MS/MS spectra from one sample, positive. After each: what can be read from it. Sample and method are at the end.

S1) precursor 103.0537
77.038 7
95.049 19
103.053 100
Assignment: Ion formula probably C8H7+. Possibly formed in the source. Eluted at 0.6 min.

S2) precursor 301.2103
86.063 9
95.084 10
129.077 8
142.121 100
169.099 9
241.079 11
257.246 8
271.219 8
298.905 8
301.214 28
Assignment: Ion formula probably C15H29N2O4+. A better scan would help confirm this. Some main peaks are unassigned, so the spectrum may be mixed. Eluted at 2.5 min.

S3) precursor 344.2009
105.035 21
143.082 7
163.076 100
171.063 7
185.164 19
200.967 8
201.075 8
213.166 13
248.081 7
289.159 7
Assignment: Ranked ion formulas (unconfirmed): C16H30N3O3S+ (60% of fragment height). Eluted at 2.7 min.

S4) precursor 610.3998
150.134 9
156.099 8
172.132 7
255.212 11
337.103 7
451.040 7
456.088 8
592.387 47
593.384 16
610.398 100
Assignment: Ion formula probably C33H56NO9+. A better scan would help confirm this. Eluted at 2.9 min.

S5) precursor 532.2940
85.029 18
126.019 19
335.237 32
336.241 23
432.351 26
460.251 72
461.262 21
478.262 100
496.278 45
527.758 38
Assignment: Ion formula probably C26H46NO8S+. Likely class: Steroids and steroid derivatives. Eluted at 3.0 min.
Structure candidates for C26H45NO8S [M+H]+, most likely first: CC(CCC(=O)NCCS(=O)(=O)O)C1CCC2C3C(O)CC4C(O)C(O)CCC4(C)C3CC(O)C12C (0.06) | CCC12CCC(O)CC1C(O)C(O)C1C3CCC(C(C)CCC(=O)NCCS(=O)(=O)O)C3C(O)CC12 (0.05) | CC(CCC(=O)NCCS(=O)(=O)O)C1CCC2C3C(O)C(O)C4CC(O)CCC4(C)C3CC(O)C12C (in silico) (0.04) | something else (0.85)
Fragment ions: 85.029 C4H5O2+ | 126.019 C5H4NO3+ | 335.237 C24H31O+ (C2H15NO7S lost) | 336.241 C16H34NO6+ (C10H12O2S lost) | 460.251 C26H38NO4S+ (H8O4 lost) | 478.262 C26H40NO5S+ (3 H2O lost)

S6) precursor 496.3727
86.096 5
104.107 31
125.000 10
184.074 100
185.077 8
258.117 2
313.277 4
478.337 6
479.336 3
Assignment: Ion C25H55NO6P+, likely [M+H]+ of C25H54NO6P; structure open. Likely class: Glycerophospholipids. Eluted at 6.2 min.
Structure candidates for C25H54NO6P [M+H]+, most likely first: 1-O-hexadecyl-2-C-methyl-3-phosphatidylcholine, CCCCCCCCCCCCCCCCOCC(C)(O)COP(=O)([O-])OCC[N+](C)(C)C (0.30) | 1-O-Hexadecyl-2-O-methyl-rac-glycero-3-phosphocholine, CCCCCCCCCCCCCCCCOCC(COP(=O)([O-])OCC[N+](C)(C)C)OC (0.06) | something else (0.64)
Fragment ions: 86.096 C5H12N+ | 104.107 C5H14NO+ | 125.000 C2H6O4P+ | 184.074 C5H15NO4P+

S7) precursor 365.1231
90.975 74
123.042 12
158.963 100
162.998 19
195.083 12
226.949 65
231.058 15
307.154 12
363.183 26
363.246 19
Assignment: Unknown. Eluted at 9.8 min.

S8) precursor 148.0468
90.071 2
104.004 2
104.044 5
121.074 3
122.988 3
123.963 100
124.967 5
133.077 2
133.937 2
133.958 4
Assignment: Ion C2H6N5O3+, likely [M+H]+ of C2H5N5O3; structure open. Some main peaks are unassigned, so the spectrum may be mixed. Eluted at 10.3 min.

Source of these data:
Sample origin: Homo sapiens
Mass spectrometer: impact
Run details: method: C18 reverse phase, ESI positive, Maxis Impact HD; clinical group: healthy; extract: ethanol-water (9:1); time: day 0; material: feces
Project: Malawi Legume Study
Keywords: Stool, metabolomics
